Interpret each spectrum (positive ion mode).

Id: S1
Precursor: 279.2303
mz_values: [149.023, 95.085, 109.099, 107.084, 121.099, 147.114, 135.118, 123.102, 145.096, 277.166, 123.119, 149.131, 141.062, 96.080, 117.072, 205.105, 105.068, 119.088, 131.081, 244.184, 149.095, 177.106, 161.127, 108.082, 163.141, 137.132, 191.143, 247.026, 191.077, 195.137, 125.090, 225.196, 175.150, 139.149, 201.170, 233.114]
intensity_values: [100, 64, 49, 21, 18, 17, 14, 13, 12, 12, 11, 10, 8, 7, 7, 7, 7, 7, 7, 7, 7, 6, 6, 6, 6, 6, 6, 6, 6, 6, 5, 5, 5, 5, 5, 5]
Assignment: The ion is C18H31O2+. Much of the strong signal is not assigned to this ion. It comes off at 419 s.

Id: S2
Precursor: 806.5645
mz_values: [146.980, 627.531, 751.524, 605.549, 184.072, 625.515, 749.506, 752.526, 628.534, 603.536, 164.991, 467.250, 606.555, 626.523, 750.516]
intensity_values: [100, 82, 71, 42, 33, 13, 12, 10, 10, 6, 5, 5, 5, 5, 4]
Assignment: Ion formula probably C46H81NO8P+. Likely class: Glycerophospholipids. Estimated probability 0.78. It comes off at 457 s.
Assigned peaks: m/z 184.072 C5H15NO4P+; m/z 467.250 C25H40O6P+; m/z 603.536 C39H71O4+; m/z 605.549 C39H73O4+; m/z 627.531 C41H71O4+; m/z 749.506 C43H74O8P+ (loss of C3H7N); m/z 751.524 C43H76O8P+ (loss of C3H5N)

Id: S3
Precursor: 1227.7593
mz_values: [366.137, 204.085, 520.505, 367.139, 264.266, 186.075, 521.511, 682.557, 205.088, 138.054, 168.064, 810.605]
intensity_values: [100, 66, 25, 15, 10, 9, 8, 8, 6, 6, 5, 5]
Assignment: [M+H]+ of C60H110N2O23; a weak lead is CCCCCCCCCCCCCC=CC(O)C(COC1OC(CO)C(OC2OC(CO)C(OC3OC(CO)C(O)C(O)C3NC(C)=O)C(OC3OC(CO)C(O)C(O)C3O)C2O)C(O)C1O)NC(=O)CCCCCCCCCCCCCCC or something close to it. Estimated probability 0.52. It comes off at 480 s.
Assigned peaks: m/z 138.054 C7H8NO2+; m/z 168.064 C8H10NO3+; m/z 186.075 C8H12NO4+; m/z 204.085 C8H14NO5+; m/z 264.266 C18H34N+; m/z 366.137 C14H24NO10+; m/z 810.605 C46H84NO10+

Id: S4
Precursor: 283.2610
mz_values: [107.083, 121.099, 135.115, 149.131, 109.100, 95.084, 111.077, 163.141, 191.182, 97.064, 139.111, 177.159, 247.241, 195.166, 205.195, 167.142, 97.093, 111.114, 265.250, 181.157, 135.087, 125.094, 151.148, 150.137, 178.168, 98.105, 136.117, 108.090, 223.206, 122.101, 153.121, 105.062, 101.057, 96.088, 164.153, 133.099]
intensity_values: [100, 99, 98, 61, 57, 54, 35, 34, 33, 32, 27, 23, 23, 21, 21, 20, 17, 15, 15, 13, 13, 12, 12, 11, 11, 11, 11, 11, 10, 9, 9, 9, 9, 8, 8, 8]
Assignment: Ion formula probably C18H35O2+. This scan alone may not settle the call. Estimated probability 0.78. It comes off at 458 s.
Assigned peaks: m/z 95.084 C7H11+; m/z 97.064 C6H9O+; m/z 109.100 C8H13+; m/z 121.099 C9H13+; m/z 135.115 C10H15+; m/z 139.111 C9H15O+; m/z 149.131 C11H17+; m/z 151.148 C11H19+; m/z 167.142 C11H19O+; m/z 181.157 C12H21O+; m/z 205.195 C15H25+ (loss of C3H10O2); m/z 223.206 C15H27O+ (loss of C3H8O); m/z 247.241 C18H31+ (loss of 2 H2O); m/z 265.250 C18H33O+ (loss of H2O)

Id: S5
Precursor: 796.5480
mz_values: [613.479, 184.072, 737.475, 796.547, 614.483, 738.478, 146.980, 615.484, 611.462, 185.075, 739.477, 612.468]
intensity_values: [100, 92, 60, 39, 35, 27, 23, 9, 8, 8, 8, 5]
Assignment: Ion formula probably C42H80NNaO9P+. Estimated probability 0.64. It comes off at 481 s.
Assigned peaks: m/z 146.980 C2H5NaO4P+; m/z 737.475 C39H71NaO9P+ (loss of C3H9N); m/z 739.477 C39H73NaO9P+ (loss of C3H7N); m/z 796.547 precursor

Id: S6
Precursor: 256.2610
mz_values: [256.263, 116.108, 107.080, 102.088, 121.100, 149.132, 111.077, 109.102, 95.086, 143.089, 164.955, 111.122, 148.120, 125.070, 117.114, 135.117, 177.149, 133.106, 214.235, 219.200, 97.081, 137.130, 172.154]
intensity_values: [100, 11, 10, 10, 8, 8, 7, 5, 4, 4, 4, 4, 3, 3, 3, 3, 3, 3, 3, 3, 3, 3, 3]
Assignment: The ion is C16H34NO+. This scan alone may not settle the call. It comes off at 425 s.

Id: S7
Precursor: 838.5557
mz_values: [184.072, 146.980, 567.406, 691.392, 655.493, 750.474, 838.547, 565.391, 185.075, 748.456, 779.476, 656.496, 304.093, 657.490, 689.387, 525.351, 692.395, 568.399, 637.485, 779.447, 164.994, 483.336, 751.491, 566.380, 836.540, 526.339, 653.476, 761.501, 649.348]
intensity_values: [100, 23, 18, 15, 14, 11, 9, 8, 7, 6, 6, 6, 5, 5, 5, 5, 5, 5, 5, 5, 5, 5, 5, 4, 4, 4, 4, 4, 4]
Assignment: Probably PC 38:6;O2, C46H80NO10P, as [M+H]+. Estimated probability 0.84. It comes off at 486 s.
Assigned peaks: m/z 164.994 C4H6O5P+; m/z 184.072 C5H15NO4P+; m/z 566.380 C28H57NO8P+; m/z 750.474 C45H69NO6P+ (loss of CH12O4); m/z 751.491 C42H72O9P+ (loss of C4H9NO); m/z 779.476 C43H72O10P+ (loss of C3H9N)

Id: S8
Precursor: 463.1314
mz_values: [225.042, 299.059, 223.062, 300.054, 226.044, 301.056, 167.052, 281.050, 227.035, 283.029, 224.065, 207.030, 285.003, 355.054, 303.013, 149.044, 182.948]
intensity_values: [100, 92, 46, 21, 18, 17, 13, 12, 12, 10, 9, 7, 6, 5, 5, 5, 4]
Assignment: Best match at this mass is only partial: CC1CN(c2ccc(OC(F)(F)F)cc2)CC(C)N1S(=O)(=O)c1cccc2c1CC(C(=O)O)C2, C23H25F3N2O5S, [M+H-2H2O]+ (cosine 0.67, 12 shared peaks). It comes off at 428 s.

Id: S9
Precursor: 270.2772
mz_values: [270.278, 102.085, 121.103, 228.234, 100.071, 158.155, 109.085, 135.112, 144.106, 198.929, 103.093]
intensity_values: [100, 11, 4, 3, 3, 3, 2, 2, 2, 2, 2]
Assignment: Ion formula probably C17H36NO+. This scan alone may not settle the call. It comes off at 443 s.

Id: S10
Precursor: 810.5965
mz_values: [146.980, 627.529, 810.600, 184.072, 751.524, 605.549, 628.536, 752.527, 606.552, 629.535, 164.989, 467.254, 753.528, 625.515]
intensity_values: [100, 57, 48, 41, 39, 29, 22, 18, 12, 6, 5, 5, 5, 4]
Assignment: Ion formula probably C46H85NO8P+. Likely class: Glycerophospholipids. This scan alone may not settle the call. Estimated probability 0.90. It comes off at 469 s.
Assigned peaks: m/z 184.072 C5H15NO4P+; m/z 467.254 C25H40O6P+; m/z 605.549 C39H73O4+; m/z 627.529 C41H71O4+; m/z 751.524 C43H76O8P+ (loss of C3H9N); m/z 810.600 precursor

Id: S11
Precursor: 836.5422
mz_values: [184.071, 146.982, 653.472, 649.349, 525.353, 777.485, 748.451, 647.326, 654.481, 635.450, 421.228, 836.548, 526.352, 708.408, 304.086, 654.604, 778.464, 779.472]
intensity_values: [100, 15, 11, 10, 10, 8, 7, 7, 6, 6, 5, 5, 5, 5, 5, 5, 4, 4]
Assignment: Probably PC 38:7;O2, C46H78NO10P, as [M+H]+. Estimated probability 0.76. It comes off at 468 s.
Assigned peaks: m/z 146.982 C4H4O4P+; m/z 184.071 C5H15NO4P+; m/z 649.349 C35H54O9P+; m/z 748.451 C41H67NO9P+ (loss of C5H12O); m/z 778.464 C42H69NO10P+ (loss of C4H10)

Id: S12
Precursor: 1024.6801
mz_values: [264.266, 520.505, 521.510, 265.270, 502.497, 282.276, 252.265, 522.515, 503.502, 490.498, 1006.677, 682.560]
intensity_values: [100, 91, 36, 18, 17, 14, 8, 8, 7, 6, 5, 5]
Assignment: [M+H]+ of C52H97NO18; a weak lead is iGb3Cer d18:1/16:0, CCCCCCCCCCCCCC=CC(O)C(COC1OC(CO)C(OC2OC(CO)C(O)C(OC3OC(CO)C(O)C(O)C3O)C2O)C(O)C1O)NC(=O)CCCCCCCCCCCCCCC or something close to it. Much of the strong signal is not assigned to this ion. It comes off at 489 s.

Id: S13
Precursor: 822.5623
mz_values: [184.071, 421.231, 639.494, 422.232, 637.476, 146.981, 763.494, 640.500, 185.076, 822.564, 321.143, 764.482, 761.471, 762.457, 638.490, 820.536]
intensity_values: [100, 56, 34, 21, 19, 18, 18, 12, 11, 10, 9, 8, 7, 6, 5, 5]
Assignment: Ion formula probably C46H81NO9P+. Estimated probability 0.68. It comes off at 486 s.
Assigned peaks: m/z 184.071 C5H15NO4P+; m/z 764.482 C42H71NO9P+ (loss of C4H10); m/z 822.564 precursor

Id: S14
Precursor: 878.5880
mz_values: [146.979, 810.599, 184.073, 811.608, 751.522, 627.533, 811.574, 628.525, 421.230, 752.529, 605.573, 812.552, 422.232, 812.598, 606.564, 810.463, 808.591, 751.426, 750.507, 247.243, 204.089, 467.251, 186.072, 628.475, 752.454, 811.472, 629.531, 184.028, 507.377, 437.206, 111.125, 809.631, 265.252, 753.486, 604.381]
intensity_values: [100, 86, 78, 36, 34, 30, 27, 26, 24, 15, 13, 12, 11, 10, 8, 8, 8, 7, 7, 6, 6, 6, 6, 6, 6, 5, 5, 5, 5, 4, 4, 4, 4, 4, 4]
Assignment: Ion formula probably C47H86NNaO10P+. Another ion of the same compound would help confirm this. Estimated probability 0.66. It comes off at 470 s.
Assigned peaks: m/z 146.979 C2H5NaO4P+; m/z 186.072 C6H13NNaO4+; m/z 265.252 C18H33O+

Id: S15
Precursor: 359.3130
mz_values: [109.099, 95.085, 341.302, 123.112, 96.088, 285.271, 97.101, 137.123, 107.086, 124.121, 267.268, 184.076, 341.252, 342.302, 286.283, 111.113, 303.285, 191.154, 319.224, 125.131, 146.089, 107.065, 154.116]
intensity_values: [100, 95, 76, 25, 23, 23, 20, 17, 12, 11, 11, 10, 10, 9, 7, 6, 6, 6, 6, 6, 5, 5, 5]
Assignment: The ion is C21H43O4+. This scan alone may not settle the call. Estimated probability 0.98. It comes off at 463 s.
Assigned peaks: m/z 95.085 C7H11+; m/z 97.101 C7H13+; m/z 107.086 C8H11+; m/z 125.131 C9H17+; m/z 267.268 C18H35O+ (loss of C3H8O3); m/z 303.285 C18H39O3+ (loss of C3H4O); m/z 341.302 C21H41O3+ (loss of H2O)

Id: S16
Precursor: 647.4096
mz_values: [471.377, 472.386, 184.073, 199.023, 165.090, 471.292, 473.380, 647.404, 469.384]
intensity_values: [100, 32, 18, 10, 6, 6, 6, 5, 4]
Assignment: Ion formula probably C35H60NaO9+. Estimated probability 0.72. It comes off at 421 s.
Assigned peaks: m/z 165.090 C10H13O2+; m/z 199.023 C8H7O6+; m/z 471.377 C29H52NaO3+; m/z 473.380 C27H53O6+; m/z 647.404 precursor

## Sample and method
Source given for the study: animalia
Mass spectrometer: maXis
Preparation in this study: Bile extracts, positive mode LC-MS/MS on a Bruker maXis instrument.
Material: bile
Method: positive mode LC-MS/MS, maXis
Study: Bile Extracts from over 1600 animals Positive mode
